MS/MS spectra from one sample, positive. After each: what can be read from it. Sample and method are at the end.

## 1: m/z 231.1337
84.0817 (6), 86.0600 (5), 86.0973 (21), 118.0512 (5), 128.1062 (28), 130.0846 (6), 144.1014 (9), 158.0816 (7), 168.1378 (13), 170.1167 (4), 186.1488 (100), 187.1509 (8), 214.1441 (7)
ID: Tentative composition C10H19N2O4+. Much of the strong signal is not assigned to this ion. Elutes at 0.4 min.

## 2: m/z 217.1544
70.0663 (16, C4H8N+), 72.0815 (100, C4H10N+), 82.0655 (8, C5H8N+), 84.0810 (46, C5H10N+), 86.0588 (5, C4H8NO+), 86.0970 (4, C5H12N+), 95.0871 (5, C7H11+), 98.0676 (4), 105.0689 (6, C8H9+), 106.0219 (5), 107.0499 (5, C7H7O+), 112.0755 (11, C6H10NO+), 114.0591 (5), 114.0914 (13, C6H12NO+), 115.0528 (5, C9H7+), 116.0703 (23, C5H10NO2+), 117.0760 (8), 123.0794 (8, C8H11O+), 124.0757 (6, C7H10NO+), 125.0673 (5), 129.0577 (5), 144.0992 (4), 145.0831 (4), 146.0668 (6), 147.0746 (4), 150.0907 (5, C9H12NO+), 153.0512 (4), 154.1192 (5), 156.0894 (5), 158.0568 (4), 170.0833 (6), 171.1490 (5, C9H19N2O+), 173.0751 (6), 198.0742 (12)
ID: C10H21N2O3+; most likely C10H20N2O3 as [M+H]+. No structure assigned. Class: Carboxylic acids and derivatives. Confidence 0.74. Elutes at 0.4 min.

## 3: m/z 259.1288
69.0704 (8, C5H9+), 83.0605 (4, C4H7N2+), 84.0454 (8, C4H6NO+), 84.0807 (7, C5H10N+), 86.0239 (15, C3H4NO2+), 86.0969 (100, C5H12N+), 87.0548 (13, C3H7N2O+), 87.0997 (4), 88.0396 (5, C3H6NO2+), 98.0956 (7, C6H12N+), 99.0561 (4, C4H7N2O+), 100.0389 (24, C4H6NO2+), 111.0555 (50, C5H7N2O+), 116.0327 (4, C4H6NO3+), 118.0498 (6, C4H8NO3+), 128.0339 (22, C5H6NO3+), 128.1064 (19, C7H14NO+), 134.0431 (6, C4H8NO4+), 139.0488 (9, C6H7N2O2+), 146.0443 (17, C5H8NO4+), 157.0610 (49, C6H9N2O3+), 158.0669 (8), 158.1182 (10, C8H16NO2+), 164.0704 (6, C9H10NO2+), 185.0553 (23, C7H9N2O4+), 197.1197 (10), 203.0657 (15, C7H11N2O5+)
ID: Tentative composition C11H19N2O5+. Confidence 0.69. Elutes at 0.5 min.

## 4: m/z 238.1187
70.0655 (22, C4H8N+), 98.0602 (49, C5H8NO+), 105.0697 (4, C8H9+), 110.0603 (6, C6H8NO+), 113.0714 (4, C5H9N2O+), 120.0804 (4, C8H10N+), 122.0965 (12, C8H12N+), 125.0709 (86, C6H9N2O+), 126.0739 (6), 132.0815 (4, C9H10N+), 145.0832 (4), 146.0603 (5, C9H8NO+), 150.0900 (6, C9H12NO+), 154.0744 (17), 167.1179 (63, C9H15N2O+), 168.1221 (4), 193.0973 (6, C10H13N2O2+), 195.1130 (100, C10H15N2O2+), 196.1152 (8)
ID: Tentative composition C11H16N3O3+. Confidence 0.68. Elutes at 0.5 min.

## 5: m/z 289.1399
72.0438 (4, C3H6NO+), 84.0809 (6, C5H10N+), 85.0287 (18, C4H5O2+), 86.0970 (9, C5H12N+), 100.0750 (5, C5H10NO+), 101.0597 (6, C5H9O2+), 110.0955 (4, C7H12N+), 111.0441 (15, C6H7O2+), 116.0351 (7, C4H6NO3+), 128.1069 (100, C7H14NO+), 129.0542 (6, C6H9O3+), 129.1088 (8), 130.0494 (6, C5H8NO3+), 144.1017 (11, C7H14NO2+), 176.0541 (8, C6H10NO5+)
ID: Tentative composition C12H21N2O6+. Confidence 0.70. Elutes at 0.5 min.

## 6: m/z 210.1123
91.0540 (12, C7H7+ benzyl/tropylium), 103.0544 (27, C8H7+), 105.0694 (14, C8H9+), 107.0499 (6, C7H7O+), 117.0678 (9), 118.0650 (12, C8H8N+), 119.0737 (19), 120.0808 (40, C8H10N+ phenylalanine immonium), 121.0833 (5), 128.0610 (10), 129.0703 (23, C10H9+), 130.0662 (10, C9H8N+), 131.0727 (10), 144.0795 (6, C10H10N+), 146.0592 (6, C9H8NO+), 146.0957 (29, C10H12N+), 164.1067 (100, C10H14NO+), 165.1100 (6)
ID: Likely 2-(2-hydroxyethylamino)-3-phenylpropanoic acid, O=C(O)C(Cc1ccccc1)NCCO (C11H15NO3, [M+H]+). Class: Carboxylic acids and derivatives. Confidence 0.71. Elutes at 0.5 min.
Chance of each structure for C11H15NO3 [M+H]+: 2-(2-hydroxyethylamino)-3-phenylpropanoic acid, O=C(O)C(Cc1ccccc1)NCCO (71%); none of these (29%)

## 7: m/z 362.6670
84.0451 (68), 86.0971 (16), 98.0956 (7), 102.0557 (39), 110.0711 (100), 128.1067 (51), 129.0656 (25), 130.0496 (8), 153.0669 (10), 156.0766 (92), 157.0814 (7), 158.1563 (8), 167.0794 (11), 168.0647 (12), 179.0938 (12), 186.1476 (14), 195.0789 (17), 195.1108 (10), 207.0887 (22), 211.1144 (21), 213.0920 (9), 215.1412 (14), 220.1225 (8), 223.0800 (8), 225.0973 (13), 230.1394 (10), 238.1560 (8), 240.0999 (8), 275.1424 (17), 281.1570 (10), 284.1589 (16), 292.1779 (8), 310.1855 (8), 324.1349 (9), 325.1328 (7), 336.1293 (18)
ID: Fragments with one fitting formula: 102.0557 C4H8NO2+, 98.0956 C6H12N+, 86.0971 C5H12N+, 84.0451 C4H6NO+. Often a marker: 86.0971 (leucine or isoleucine immonium), 84.0451 (glutamate or glutamine fragment); isomers are possible. Formula: undetermined. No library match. Elutes at 0.6 min.

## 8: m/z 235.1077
86.0964 (6), 98.0595 (5, C5H8NO+), 117.0584 (4), 120.0809 (38, C8H10N+), 125.0701 (5, C6H9N2O+), 129.0697 (4, C10H9+), 130.0657 (4, C9H8N+), 132.0809 (23, C9H10N+), 144.0810 (100, C10H10N+), 145.0839 (8), 146.0957 (20, C10H12N+), 161.1077 (5, C10H13N2+), 167.1158 (5), 178.0861 (9, C10H12NO2+), 195.1122 (9), 207.1125 (18, C11H15N2O2+)
ID: C12H15N2O3+; most likely C12H14N2O3 as [M+H]+. No structure assigned. Confidence 0.72. Elutes at 0.6 min.

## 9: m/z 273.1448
68.0484 (6, C4H6N+), 84.0445 (54, C4H6NO+), 84.0802 (32, C5H10N+), 86.0964 (100, C5H12N+), 87.0985 (6), 96.0446 (12, C5H6NO+), 98.0961 (8, C6H12N+), 102.0553 (11, C4H8NO2+), 110.0586 (6, C6H8NO+), 111.0552 (37, C5H7N2O+), 114.0550 (97, C5H8NO2+), 123.0821 (13, C8H11O+), 128.0695 (9, C6H10NO2+), 128.1071 (14, C7H14NO+), 130.0500 (91, C5H8NO3+), 130.0840 (12), 133.1001 (6, C10H13+), 139.0762 (7, C8H11O2+), 142.0495 (29, C6H8NO3+), 142.1229 (9, C8H16NO+), 143.0531 (6), 144.0688 (6), 148.0697 (7), 150.0921 (15, C9H12NO+), 153.0667 (58, C7H9N2O2+), 158.1196 (10), 158.1565 (15), 160.0598 (47, C6H10NO4+), 168.1027 (9, C9H14NO2+), 171.0760 (62, C7H11N2O3+), 172.0855 (7), 187.1443 (16, C9H19N2O2+), 194.0992 (6), 199.0710 (64, C8H11N2O4+), 200.0752 (7), 217.0829 (10, C8H13N2O5+)
ID: Tentative composition C12H21N2O5+. Confidence 0.54. Elutes at 0.7 min.

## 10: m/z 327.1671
70.0649 (22, C4H8N+), 84.0809 (11, C5H10N+), 96.0810 (5, C6H10N+), 98.0611 (11, C5H8NO+), 108.0444 (6, C6H6NO+), 110.0678 (5), 113.0702 (7, C5H9N2O+), 116.0703 (65, C5H10NO2+), 116.1070 (25, C6H14NO+), 123.0809 (9, C8H11O+), 125.0706 (13, C6H9N2O+), 130.0862 (15, C6H12NO2+), 137.0927 (7, C4H13N2O3+), 139.0867 (18, C7H11N2O+), 150.0923 (6, C9H12NO+), 151.1219 (5, C9H15N2+), 157.0835 (11), 162.0208 (7), 166.0958 (12, C8H12N3O+), 167.1176 (15, C9H15N2O+), 178.1319 (5), 180.0891 (13), 184.1095 (29), 195.1131 (100, C10H15N2O2+), 196.0999 (19), 212.1010 (6, C9H14N3O3+), 213.1231 (9, C10H17N2O3+), 230.1121 (14, C9H16N3O4+), 237.1230 (7, C12H17N2O3+), 238.1203 (27), 239.1025 (21, C11H15N2O4+), 240.1065 (6), 256.1288 (39, C11H18N3O4+), 309.1561 (30, C14H21N4O4+), 325.1781 (7), 327.1672 (50, C14H23N4O5+ precursor)
ID: C14H23N4O5+; most likely C14H22N4O5 as [M+H]+. No structure assigned. Confidence 0.89. Elutes at 0.7 min.
Chance of each structure for C14H22N4O5 [M+H]+: Pro-Asn-Pro, NC(=O)CC(NC(=O)C1CCCN1)C(=O)N1CCCC1C(=O)O (5%); Asn-Pro-Pro, NC(=O)CC(N)C(=O)N1CCCC1C(=O)N1CCCC1C(=O)O (5%); none of these (90%)

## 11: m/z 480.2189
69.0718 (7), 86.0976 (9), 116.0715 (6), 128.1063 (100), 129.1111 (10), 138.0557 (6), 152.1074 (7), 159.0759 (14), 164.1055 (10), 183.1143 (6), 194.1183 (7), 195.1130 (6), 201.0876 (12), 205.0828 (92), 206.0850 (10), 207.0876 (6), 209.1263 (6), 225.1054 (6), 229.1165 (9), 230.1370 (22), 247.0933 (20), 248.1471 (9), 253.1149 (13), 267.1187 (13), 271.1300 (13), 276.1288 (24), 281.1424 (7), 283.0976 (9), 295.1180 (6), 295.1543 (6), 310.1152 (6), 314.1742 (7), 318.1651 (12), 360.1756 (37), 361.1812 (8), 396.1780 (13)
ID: Losses from the precursor: C6H10O5 to 318.1651. Fragments with one fitting formula: 116.0715 C5H10NO2+, 86.0976 C5H12N+. Formula: undetermined. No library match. Elutes at 0.9 min.

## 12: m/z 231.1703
68.0495 (5, C4H6N+), 70.0653 (11, C4H8N+), 72.0811 (32, C4H10N+), 84.0809 (11, C5H10N+), 86.0964 (100, C5H12N+), 95.0498 (4, C6H7O+), 95.0857 (5, C7H11+), 116.0687 (13), 159.0238 (5), 161.1074 (4, C10H13N2+), 193.0605 (4)
ID: Tentatively H-Ile-Val-OH, CCC(C)C(N)C(=O)NC(C(=O)O)C(C)C or a related isomer (C11H22N2O3, [M+H]+). Class: Carboxylic acids and derivatives. Confidence 0.58. Elutes at 1.0 min.
Chance of each structure for C11H22N2O3 [M+H]+: H-Ile-Val-OH, CCC(C)C(N)C(=O)NC(C(=O)O)C(C)C (11%); Leucylvaline, CC(C)CC(N)C(=O)NC(C(=O)O)C(C)C (9%); none of these (80%)

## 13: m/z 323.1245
91.0543 (5, C7H7+), 105.0698 (35, C8H9+), 116.0337 (5, C4H6NO3+), 117.0711 (7, C9H9+), 120.0795 (16, C8H10N+), 123.0812 (4, C8H11O+), 130.0873 (4, C6H12NO2+), 133.0648 (7, C9H9O+), 134.0959 (34, C9H12N+), 144.0806 (47, C10H10N+), 145.0846 (4), 162.0916 (100, C10H12NO+), 163.0925 (13), 176.0569 (4, C6H10NO5+)
ID: Tentative composition C15H19N2O6+. Confidence 0.65. Elutes at 1.1 min.
Chance of each structure for C15H18N2O6 [M+H]+: O=CC(Cc1ccccc1)NCC(=O)NC(CC(=O)O)C(=O)O (in silico) (12%); none of these (88%)

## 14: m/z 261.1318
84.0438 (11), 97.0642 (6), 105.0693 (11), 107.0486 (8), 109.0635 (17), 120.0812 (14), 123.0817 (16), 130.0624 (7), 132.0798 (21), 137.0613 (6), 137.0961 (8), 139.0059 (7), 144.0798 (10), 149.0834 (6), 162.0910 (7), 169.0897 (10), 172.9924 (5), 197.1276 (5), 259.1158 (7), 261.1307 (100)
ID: Fragments with one fitting formula: 123.0817 C8H11O+, 120.0812 C8H10N+. Often a marker: 120.0812 (phenylalanine immonium); isomers are possible. Formula: undetermined. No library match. Elutes at 1.1 min.

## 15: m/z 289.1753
76.0401 (5, C2H6NO2+), 84.0812 (6, C5H10N+), 93.0677 (4), 98.0965 (26, C6H12N+), 120.0807 (11, C8H10N+), 123.0789 (4, C8H11O+), 130.0865 (8, C6H12NO2+), 132.0641 (4, C5H10NO3+), 144.1018 (100, C7H14NO2+), 145.1032 (7), 148.0739 (9)
ID: C13H25N2O5+; most likely C13H24N2O5 as [M+H]+. No structure assigned. Class: Carboxylic acids and derivatives. Confidence 0.89. Elutes at 1.1 min.
Chance of each structure for C13H24N2O5 [M+H]+: CCC(C)C(NCC(=O)O)C(=O)NC(C(=O)O)C(C)C (in silico) (6%); CCC(C)C(NCC(=O)NC(C(=O)O)C(C)C)C(=O)O (in silico) (4%); none of these (90%)

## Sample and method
Sample origin: Homo sapiens
Acquired on: maXis
Study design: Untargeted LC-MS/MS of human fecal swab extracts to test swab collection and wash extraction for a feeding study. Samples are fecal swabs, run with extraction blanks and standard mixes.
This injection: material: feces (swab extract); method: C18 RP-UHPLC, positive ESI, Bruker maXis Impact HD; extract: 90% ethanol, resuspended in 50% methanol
Dataset: feeding study
Tags: human, fecal, swab wash test
